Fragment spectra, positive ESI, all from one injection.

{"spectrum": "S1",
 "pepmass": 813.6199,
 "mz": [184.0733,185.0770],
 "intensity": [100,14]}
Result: Lipid PC 38:3 (C46H86NO8P, [M+H]+); chains and positions are not fixed. The selected precursor is its M+1 isotope peak. (p = 0.92). Retention time: 8.0 min. CE 23.

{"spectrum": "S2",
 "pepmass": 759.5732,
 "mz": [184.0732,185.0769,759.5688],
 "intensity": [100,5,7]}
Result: Lipid PC 34:2 (C42H80NO8P, [M+H]+); chains and positions are not fixed. The selected precursor is its M+1 isotope peak. (p = 0.92) The spectrum may be mixed. Retention time: 8.0 min. CE 23.

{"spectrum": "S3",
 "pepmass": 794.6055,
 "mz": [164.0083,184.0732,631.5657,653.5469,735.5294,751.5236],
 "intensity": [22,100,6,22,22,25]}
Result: Probably PC O-38:5, C46H84NO7P, as [M+H]+. (p = 0.79). Retention time: 8.0 min. CE 23.
Fragment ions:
184.0732 C5H15NO4P+
631.5657 C41H75O4+ loss of C5H10NO3P
653.5469 C36H78O7P+ loss of C10H7N

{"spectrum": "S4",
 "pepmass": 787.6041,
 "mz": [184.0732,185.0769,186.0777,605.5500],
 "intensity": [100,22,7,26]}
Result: Ion formula C44H85NO8P+; adduct and structure open. The selected precursor is its M+1 isotope peak. (p = 0.98). Retention time: 7.9 min. CE 23.

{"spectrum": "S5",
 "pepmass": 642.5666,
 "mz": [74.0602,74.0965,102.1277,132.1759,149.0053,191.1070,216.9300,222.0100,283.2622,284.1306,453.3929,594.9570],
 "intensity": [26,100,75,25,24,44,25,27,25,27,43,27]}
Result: Ion formula probably C38H76NO6+. (p = 0.77). Retention time: 7.9 min. CE 23.
Fragment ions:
191.1070 C12H15O2+
283.2622 C18H35O2+
453.3929 C28H53O4+ loss of C10H23NO2

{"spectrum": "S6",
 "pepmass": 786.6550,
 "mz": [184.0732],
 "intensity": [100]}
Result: Probably SM 40:2;O2, C45H89N2O6P, as [M+H]+. The selected precursor is its M+1 isotope peak. (p = 0.85) The spectrum may be mixed. Retention time: 8.0 min. CE 23.

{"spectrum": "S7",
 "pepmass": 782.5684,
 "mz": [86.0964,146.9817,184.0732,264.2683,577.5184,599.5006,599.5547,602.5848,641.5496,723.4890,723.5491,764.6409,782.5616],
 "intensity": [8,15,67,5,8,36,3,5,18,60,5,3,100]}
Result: Mass differences fit C2H8NO4P to 641.5496. Retention time: 7.9 min. CE 23.

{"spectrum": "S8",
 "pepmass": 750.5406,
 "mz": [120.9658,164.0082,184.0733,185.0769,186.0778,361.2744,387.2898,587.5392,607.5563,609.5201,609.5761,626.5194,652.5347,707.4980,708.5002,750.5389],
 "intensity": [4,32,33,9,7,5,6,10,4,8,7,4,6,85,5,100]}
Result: Ion formula probably C41H78NNaO7P+. (p = 0.85). Retention time: 7.9 min. CE 23.
Fragment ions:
164.0082 C2H8NNaO4P+
361.2744 C23H37O3+
387.2898 C25H39O3+
587.5392 C39H71O3+ loss of C2H7NNaO4P
609.5201 C39H70NaO3+ loss of C2H8NO4P
707.4980 C39H73NaO7P+ loss of C2H5N
750.5389 C41H78NNaO7P+ (precursor)

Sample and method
Sample origin: Homo sapiens
Instrument: Thermo Orbitrap Exploris 240
Study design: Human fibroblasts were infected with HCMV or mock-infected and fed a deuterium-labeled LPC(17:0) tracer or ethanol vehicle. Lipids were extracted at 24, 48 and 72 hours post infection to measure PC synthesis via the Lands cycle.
Time: 72 hours post infection
Material: cultured fibroblast cells
Strain: HFF-hTERT fibroblasts
Treatment: mock infection
This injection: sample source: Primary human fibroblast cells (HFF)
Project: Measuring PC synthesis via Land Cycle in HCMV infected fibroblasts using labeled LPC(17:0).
